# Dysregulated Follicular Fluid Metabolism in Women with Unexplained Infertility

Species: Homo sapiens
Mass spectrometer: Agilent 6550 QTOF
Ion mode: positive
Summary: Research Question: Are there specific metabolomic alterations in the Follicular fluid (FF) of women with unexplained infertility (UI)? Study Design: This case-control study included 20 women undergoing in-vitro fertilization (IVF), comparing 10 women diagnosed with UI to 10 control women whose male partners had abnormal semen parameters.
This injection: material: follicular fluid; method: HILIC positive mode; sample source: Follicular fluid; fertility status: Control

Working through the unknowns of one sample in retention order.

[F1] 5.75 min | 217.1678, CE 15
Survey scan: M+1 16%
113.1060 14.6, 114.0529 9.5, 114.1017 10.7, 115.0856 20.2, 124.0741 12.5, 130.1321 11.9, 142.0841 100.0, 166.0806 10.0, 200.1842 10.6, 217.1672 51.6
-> Small ions: 113.1060 C6H13N2+.

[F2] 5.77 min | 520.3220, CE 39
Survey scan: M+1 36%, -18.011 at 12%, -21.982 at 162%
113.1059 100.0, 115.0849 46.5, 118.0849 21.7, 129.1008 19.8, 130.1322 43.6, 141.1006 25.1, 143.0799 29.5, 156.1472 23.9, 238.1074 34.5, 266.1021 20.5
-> Small ions: 143.0799 C6H11N2O2+, 130.1322 C6H16N3+, 118.0849 C5H12NO2+, 115.0849 C5H11N2O+, 113.1059 C6H13N2+.

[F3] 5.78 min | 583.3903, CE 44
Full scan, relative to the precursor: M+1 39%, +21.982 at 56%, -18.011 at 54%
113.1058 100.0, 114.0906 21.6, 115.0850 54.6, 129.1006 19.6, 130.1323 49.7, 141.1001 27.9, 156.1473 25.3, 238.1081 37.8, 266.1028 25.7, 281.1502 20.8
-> Small ions: 130.1323 C6H16N3+, 115.0850 C5H11N2O+, 114.0906 C6H12NO+, 113.1058 C6H13N2+.

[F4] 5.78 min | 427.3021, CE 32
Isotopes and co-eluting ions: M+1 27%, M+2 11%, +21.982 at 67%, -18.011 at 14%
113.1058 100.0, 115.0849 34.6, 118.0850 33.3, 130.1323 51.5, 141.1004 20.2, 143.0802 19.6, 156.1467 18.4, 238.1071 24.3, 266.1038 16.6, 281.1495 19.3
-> Small ions: 143.0802 C6H11N2O2+, 130.1323 C6H16N3+, 118.0850 C5H12NO2+, 115.0849 C5H11N2O+, 113.1058 C6H13N2+.

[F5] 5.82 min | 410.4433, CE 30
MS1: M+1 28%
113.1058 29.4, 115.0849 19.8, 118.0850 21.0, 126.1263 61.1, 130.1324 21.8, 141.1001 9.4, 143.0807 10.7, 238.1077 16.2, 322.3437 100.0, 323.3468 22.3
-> Small ions: 130.1324 C6H16N3+, 126.1263 C8H16N+, 118.0850 C5H12NO2+, 115.0849 C5H11N2O+, 113.1058 C6H13N2+.

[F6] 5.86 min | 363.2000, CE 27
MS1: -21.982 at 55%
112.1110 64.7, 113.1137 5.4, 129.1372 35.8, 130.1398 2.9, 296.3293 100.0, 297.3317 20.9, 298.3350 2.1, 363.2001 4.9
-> Small ions: 129.1372 C7H17N2+, 112.1110 C7H14N+.

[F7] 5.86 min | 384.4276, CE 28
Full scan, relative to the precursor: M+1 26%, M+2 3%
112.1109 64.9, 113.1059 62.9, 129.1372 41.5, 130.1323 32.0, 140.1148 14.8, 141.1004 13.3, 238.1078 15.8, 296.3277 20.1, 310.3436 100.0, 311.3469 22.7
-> Formula candidates: C24H54N3+ (48% of fragment height). Small ions: 130.1323 C6H16N3+, 129.1372 C7H17N2+, 113.1059 C6H13N2+, 112.1109 C7H14N+.

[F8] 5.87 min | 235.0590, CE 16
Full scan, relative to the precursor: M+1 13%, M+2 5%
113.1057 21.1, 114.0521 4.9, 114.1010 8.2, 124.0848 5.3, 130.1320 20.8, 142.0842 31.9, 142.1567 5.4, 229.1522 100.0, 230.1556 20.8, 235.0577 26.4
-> Small ions: 114.1010 C5H12N3+.

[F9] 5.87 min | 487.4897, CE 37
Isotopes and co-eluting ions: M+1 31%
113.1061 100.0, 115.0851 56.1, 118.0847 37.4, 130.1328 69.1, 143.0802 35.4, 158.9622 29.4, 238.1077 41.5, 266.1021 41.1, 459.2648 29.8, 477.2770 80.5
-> Small ions: 143.0802 C6H11N2O2+, 130.1328 C6H16N3+, 118.0847 C5H12NO2+, 115.0851 C5H11N2O+, 113.1061 C6H13N2+.

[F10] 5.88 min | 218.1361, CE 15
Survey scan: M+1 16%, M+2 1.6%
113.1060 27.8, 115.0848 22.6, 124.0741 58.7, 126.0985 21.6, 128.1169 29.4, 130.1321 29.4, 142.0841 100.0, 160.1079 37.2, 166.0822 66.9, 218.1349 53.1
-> Best ion formula, uncertain: C10H20NO4+. This scan alone may not settle the call.

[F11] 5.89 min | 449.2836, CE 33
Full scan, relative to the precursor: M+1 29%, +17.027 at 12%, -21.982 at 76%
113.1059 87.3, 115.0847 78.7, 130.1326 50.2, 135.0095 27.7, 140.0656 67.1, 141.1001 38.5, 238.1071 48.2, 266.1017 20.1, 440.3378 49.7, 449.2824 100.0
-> Small ions: 130.1326 C6H16N3+, 115.0847 C5H11N2O+, 113.1059 C6H13N2+.

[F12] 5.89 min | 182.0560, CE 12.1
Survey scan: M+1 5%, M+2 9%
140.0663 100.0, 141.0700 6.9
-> Best ion formula, uncertain: C7H13KNO2+. This ion alone may not settle the call. Much of the strong signal is not assigned to this ion.

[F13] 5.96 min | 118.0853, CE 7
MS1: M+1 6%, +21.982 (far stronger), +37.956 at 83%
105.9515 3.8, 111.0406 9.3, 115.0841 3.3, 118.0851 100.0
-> Ion formula C5H12NO2+; adduct and structure open.

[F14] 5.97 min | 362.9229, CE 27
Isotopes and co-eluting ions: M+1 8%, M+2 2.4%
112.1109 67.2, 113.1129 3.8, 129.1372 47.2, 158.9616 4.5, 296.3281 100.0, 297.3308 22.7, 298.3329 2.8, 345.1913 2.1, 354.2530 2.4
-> Small ions: 129.1372 C7H17N2+, 112.1109 C7H14N+.

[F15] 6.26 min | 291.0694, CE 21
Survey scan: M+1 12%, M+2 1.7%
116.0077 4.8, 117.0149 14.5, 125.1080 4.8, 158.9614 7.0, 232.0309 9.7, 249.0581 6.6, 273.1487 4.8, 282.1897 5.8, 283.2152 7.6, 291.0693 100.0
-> Losses from the precursor: C2H2O to 249.0581.

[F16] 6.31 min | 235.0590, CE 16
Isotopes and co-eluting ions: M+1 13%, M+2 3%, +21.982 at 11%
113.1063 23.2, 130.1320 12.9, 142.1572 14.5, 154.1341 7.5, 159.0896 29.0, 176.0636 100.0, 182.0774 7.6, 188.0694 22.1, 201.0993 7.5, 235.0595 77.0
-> Not annotated.

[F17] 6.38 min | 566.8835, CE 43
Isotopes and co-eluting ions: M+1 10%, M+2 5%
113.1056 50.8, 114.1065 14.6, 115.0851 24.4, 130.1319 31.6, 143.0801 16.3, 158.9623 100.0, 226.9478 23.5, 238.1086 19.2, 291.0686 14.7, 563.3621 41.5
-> Small ions: 143.0801 C6H11N2O2+, 130.1319 C6H16N3+, 115.0851 C5H11N2O+, 113.1056 C6H13N2+.

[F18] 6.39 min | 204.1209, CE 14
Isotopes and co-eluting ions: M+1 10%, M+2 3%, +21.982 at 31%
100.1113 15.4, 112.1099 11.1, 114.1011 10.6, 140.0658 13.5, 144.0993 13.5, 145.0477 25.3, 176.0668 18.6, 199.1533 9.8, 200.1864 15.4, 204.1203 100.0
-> Ion formula C9H18NO4+; adduct and structure open. This scan alone may not settle the call.

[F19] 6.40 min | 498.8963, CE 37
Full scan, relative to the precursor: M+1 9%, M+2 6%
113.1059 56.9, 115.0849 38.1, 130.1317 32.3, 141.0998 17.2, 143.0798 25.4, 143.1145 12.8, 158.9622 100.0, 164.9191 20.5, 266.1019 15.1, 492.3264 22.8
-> Small ions: 143.0798 C6H11N2O2+, 115.0849 C5H11N2O+, 113.1059 C6H13N2+.

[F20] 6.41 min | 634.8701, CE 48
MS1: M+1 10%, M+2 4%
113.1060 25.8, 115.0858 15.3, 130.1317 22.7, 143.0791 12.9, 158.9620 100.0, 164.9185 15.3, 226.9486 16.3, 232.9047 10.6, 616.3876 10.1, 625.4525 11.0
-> Small ions: 115.0858 C5H11N2O+, 113.1060 C6H13N2+.

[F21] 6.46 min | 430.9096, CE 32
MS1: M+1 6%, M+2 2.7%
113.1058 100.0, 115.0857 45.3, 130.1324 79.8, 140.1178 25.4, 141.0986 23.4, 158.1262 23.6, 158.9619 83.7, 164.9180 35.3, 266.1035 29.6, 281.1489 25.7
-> Small ions: 130.1324 C6H16N3+, 115.0857 C5H11N2O+, 113.1058 C6H13N2+.

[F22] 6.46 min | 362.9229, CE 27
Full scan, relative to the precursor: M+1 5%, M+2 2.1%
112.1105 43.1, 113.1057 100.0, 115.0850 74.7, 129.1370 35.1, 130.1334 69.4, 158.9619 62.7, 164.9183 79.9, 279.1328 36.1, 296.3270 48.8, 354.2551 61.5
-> Small ions: 130.1334 C6H16N3+, 129.1370 C7H17N2+, 115.0850 C5H11N2O+, 113.1057 C6H13N2+, 112.1105 C7H14N+.

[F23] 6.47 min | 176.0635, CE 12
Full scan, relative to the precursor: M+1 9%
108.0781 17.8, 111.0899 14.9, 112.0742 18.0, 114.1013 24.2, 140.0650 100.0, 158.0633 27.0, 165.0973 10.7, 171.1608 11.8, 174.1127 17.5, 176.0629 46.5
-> Unknown.

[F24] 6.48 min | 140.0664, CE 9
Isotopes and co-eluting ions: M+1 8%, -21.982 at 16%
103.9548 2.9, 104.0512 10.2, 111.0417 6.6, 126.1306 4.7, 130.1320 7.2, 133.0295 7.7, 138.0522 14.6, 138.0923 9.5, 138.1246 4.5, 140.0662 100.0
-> Best ion formula, uncertain: C5H11NNaO2+. This ion alone may not settle the call.

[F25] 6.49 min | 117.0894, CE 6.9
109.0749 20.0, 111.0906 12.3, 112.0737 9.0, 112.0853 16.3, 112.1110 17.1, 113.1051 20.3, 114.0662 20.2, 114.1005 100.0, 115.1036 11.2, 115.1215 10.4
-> Not annotated.

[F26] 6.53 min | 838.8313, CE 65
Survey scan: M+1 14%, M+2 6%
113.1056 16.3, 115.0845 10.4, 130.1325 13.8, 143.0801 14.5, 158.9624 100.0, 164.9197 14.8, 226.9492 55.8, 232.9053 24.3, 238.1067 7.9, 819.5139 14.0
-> Reads as salt cluster ion (C12H12O24Na13+).

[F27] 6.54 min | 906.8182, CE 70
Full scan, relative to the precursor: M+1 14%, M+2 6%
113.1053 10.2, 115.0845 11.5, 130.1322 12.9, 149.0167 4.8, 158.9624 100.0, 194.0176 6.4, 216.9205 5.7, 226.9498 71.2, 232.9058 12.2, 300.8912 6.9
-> Reads as salt cluster ion (C13H9O22F6Na12+).

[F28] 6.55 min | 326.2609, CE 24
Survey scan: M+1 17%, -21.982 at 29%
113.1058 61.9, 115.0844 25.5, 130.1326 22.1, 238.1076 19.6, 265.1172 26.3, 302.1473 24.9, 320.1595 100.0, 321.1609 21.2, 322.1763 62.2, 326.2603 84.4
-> Small ions: 130.1326 C6H16N3+, 113.1058 C6H13N2+.

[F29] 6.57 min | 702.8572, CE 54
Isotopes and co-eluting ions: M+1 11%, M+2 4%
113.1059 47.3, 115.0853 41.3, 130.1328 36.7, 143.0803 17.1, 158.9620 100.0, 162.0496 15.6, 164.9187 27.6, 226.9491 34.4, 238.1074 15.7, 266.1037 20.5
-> Small ions: 143.0803 C6H11N2O2+, 130.1328 C6H16N3+, 115.0853 C5H11N2O+, 113.1059 C6H13N2+.

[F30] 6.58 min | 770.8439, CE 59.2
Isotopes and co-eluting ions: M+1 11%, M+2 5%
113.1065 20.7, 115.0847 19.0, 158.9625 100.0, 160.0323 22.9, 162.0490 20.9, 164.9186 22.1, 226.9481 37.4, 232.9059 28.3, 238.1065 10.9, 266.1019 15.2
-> Small ions: 115.0847 C5H11N2O+, 113.1065 C6H13N2+.
